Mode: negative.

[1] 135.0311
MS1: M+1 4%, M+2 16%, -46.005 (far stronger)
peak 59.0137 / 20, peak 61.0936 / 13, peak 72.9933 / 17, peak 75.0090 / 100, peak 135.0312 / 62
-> Ion formula probably C5H3N4O-. This scan alone may not settle the call. Retention 820 s. CE 53.

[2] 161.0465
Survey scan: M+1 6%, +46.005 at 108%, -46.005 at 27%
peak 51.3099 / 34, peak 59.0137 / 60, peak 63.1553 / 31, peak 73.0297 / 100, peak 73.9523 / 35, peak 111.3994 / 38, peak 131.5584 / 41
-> Ion formula probably C6H9O5-. Much of the strong signal is not assigned to this ion. Retention 820 s. CE 53.

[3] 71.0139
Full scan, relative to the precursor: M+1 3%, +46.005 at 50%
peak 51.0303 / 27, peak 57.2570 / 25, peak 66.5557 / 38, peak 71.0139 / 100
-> Ion formula probably C3H3O2-. May be an in-source fragment. Retention 820 s. CE 53.

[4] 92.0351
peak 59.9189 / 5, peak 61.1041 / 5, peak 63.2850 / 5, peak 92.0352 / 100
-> Ion formula C2H6NO3-; adduct and structure open. This scan alone may not settle the call. Retention 823 s. CE 53.

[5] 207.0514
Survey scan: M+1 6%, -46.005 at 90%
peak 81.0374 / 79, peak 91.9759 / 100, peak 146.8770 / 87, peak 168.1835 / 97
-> Ion formula probably C7H11O7-. This scan alone may not settle the call. Much of the strong signal is not assigned to this ion. Retention 823 s. CE 53.

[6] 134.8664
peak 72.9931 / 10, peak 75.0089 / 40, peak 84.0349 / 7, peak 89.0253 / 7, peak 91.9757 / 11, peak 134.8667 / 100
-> No annotation. The spectrum may be mixed. Retention 823 s. CE 53.

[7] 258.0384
peak 69.0714 / 7 [C5H9-], peak 78.9220 / 8, peak 78.9593 / 100 [O3P-], peak 91.9748 / 16, peak 171.0072 / 13 [C3H8O6P-], peak 237.8133 / 8
-> Ion formula probably C6H13NO8P-. Estimated probability 0.71. Retention 824 s. CE 53.
Chance of each structure for C6H14NO8P [M-H]-: glycero-3-phosphoserine, NC(COP(=O)(O)OCC(O)CO)C(=O)O, p=0.07 | Glucosamine-1P, NC1C(OP(=O)(O)O)OC(CO)C(O)C1O, p=0.05 | other, p=0.88

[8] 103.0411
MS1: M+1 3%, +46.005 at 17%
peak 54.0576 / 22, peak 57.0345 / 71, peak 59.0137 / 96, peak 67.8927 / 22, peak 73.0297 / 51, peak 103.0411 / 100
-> Not annotated. Retention 826 s. CE 53.

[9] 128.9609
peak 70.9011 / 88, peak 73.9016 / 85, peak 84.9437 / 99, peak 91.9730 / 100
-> Reads as inorganic or metal-containing ion. Estimated probability 0.65. The spectrum may be mixed. Retention 827 s. CE 53.

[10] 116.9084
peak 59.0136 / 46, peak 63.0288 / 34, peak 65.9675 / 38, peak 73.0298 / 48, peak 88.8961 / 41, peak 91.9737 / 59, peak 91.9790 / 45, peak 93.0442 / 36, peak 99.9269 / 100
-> Reads as inorganic or metal-containing ion. This scan alone may not settle the call. Estimated probability 0.78. The spectrum may be mixed. Retention 830 s. CE 53.

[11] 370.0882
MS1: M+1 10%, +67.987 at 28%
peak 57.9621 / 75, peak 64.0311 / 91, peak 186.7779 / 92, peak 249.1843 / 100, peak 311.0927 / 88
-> Ion formula probably C10H22NNaO10P-. Another ion of the same compound would help confirm this. Much of the strong signal is not assigned to this ion. Retention 834 s. CE 53.

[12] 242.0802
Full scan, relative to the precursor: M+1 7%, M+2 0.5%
peak 78.9594 / 100 [O3P-], peak 91.9744 / 4, peak 114.5824 / 3, peak 173.6033 / 3
-> Likely formula C7H18NO6P ([M-H]-, ion C7H17NO6P-). Estimated probability 0.82. Retention 834 s. CE 53.

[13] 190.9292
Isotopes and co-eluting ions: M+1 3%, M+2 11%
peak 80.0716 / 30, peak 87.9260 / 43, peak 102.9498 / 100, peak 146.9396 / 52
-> Reads as inorganic or metal-containing ion. Estimated probability 0.80. Retention 836 s. CE 53.

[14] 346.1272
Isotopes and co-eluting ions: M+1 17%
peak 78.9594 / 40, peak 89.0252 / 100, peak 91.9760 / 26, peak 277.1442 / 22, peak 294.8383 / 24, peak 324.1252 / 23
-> Formula candidates: C11H25NO9P- (46% of fragment height). Retention 837 s. CE 53.

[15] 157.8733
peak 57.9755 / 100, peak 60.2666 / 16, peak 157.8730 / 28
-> Reads as inorganic or metal-containing ion. This scan alone may not settle the call. Estimated probability 0.78. Retention 837 s. CE 53.

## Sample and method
Organism or sample type: Rattus norvegicus
Mass spectrometer: Thermo Q Exactive Orbitrap
Dose: 15 mg/kg/day
Material: serum
Treatment: fluoxetine
Health: control (group housed)
Time: 3 weeks treatment
This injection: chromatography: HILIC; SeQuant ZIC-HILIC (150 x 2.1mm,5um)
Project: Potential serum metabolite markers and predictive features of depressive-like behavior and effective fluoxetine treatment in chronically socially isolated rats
